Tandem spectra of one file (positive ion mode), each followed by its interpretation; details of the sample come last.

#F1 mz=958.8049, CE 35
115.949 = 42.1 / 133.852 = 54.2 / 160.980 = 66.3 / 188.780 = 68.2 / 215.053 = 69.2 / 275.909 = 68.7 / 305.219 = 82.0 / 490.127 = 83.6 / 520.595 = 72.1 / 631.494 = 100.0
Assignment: Best ion formula, uncertain: C59H108NO8+. A better scan would help confirm this. Elutes at 606 s.

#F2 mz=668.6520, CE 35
81.070 = 3.3 / 83.085 = 4.8 [C6H11+] / 85.101 = 6.4 [C6H13+] / 87.044 = 5.7 [C4H7O2+] / 87.057 = 3.2 / 89.059 = 45.6 / 90.063 = 5.4 / 97.101 = 5.3 [C7H13+] / 100.019 = 3.2 / 117.091 = 3.7 / 133.085 = 22.1 / 177.112 = 12.8 / 221.139 = 3.7 / 264.268 = 24.1 [C18H34N+] / 265.253 = 5.5 / 270.279 = 3.6 / 282.279 = 26.3 [C18H36NO+] / 300.289 = 20.9 [C18H38NO2+] / 311.293 = 6.2 [C20H39O2+] / 318.300 = 6.1 [C18H40NO3+] / 336.715 = 3.9 / 368.390 = 8.8 / 568.600 = 3.9 / 632.632 = 14.9 [C42H82NO2+ (2 H2O lost)] / 650.581 = 5.0 / 650.643 = 100.0 [C42H84NO3+ (H2O lost)] / 668.654 = 35.1 [C42H86NO4+ precursor]
Assignment: Tentatively the lipid Cer 42:0;O3 (C42H85NO4, [M+H]+). The spectrum may be mixed. Elutes at 606 s.

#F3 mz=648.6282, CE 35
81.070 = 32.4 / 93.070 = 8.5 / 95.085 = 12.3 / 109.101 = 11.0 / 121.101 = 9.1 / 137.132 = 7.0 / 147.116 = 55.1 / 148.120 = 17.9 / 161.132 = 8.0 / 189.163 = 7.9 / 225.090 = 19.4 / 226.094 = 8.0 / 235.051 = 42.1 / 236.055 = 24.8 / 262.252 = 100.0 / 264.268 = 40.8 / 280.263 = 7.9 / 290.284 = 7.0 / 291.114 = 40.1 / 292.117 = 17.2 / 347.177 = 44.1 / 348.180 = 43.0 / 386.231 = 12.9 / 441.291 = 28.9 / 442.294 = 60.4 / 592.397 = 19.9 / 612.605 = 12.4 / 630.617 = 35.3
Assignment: Ion C42H82NO3+, likely [M+H]+ of C42H81NO3; structure open. The spectrum may be mixed. Elutes at 604 s.

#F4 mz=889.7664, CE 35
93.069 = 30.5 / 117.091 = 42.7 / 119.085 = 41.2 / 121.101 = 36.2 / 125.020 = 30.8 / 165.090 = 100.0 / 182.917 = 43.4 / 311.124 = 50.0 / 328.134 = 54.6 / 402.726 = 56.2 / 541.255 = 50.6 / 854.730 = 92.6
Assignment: Best ion formula, uncertain: C55H102NO7+. Elutes at 604 s.

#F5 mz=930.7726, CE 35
95.085 = 9.6 [C7H11+] / 97.101 = 6.7 [C7H13+] / 101.018 = 5.7 / 121.101 = 6.7 [C9H13+] / 123.914 = 7.6 / 132.914 = 6.8 / 136.914 = 7.3 / 165.091 = 8.0 [C10H13O2+] / 235.954 = 8.8 / 271.267 = 10.7 / 293.211 = 91.5 [C18H29O3+] / 314.805 = 10.2 / 603.535 = 54.1 [C39H71O4+] / 631.493 = 100.0 [C39H67O6+] / 720.675 = 11.3 [C50H88O2+•]
Assignment: Ion C57H104NO8+, likely [M+NH4]+ of C57H100O8; structure open. Class: Glycerolipids. Elutes at 606 s.

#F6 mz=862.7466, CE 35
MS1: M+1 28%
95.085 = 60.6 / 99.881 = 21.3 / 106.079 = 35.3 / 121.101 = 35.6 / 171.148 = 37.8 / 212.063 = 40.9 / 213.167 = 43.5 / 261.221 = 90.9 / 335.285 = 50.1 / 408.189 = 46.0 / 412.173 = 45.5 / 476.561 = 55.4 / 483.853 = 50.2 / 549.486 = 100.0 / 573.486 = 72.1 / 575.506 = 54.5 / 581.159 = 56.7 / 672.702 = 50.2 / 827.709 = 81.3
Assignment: Composition C53H100NO7+; not identified further. A better scan would help confirm this. Elutes at 603 s.

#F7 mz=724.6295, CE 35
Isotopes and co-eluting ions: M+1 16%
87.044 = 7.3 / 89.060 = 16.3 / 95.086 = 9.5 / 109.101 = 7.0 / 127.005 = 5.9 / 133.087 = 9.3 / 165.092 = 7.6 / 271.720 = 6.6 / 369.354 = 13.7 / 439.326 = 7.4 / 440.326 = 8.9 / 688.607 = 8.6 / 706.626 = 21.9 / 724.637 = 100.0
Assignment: Best ion formula, uncertain: C48H83O4+. The selected precursor is its M+1 isotope peak. Elutes at 603 s.

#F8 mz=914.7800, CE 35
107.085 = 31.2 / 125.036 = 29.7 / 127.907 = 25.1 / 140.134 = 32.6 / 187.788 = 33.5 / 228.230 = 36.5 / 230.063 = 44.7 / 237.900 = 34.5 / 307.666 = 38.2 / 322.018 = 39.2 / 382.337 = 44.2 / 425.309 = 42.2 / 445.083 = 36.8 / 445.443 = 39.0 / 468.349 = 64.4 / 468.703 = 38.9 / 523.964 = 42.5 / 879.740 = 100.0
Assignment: Composition C57H104NO7+; not identified further. A better scan would help confirm this. Elutes at 604 s.

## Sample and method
Organism or sample type: Homo sapiens
Acquired on: Obitrap ID-X Tribrid
Sample: material: tibial bone; clinical group: deceased body donor; time: 219 days post-mortem; method: reversed-phase C18, positive ESI, lipidomics; decomposition stage: Skeletonised
Project: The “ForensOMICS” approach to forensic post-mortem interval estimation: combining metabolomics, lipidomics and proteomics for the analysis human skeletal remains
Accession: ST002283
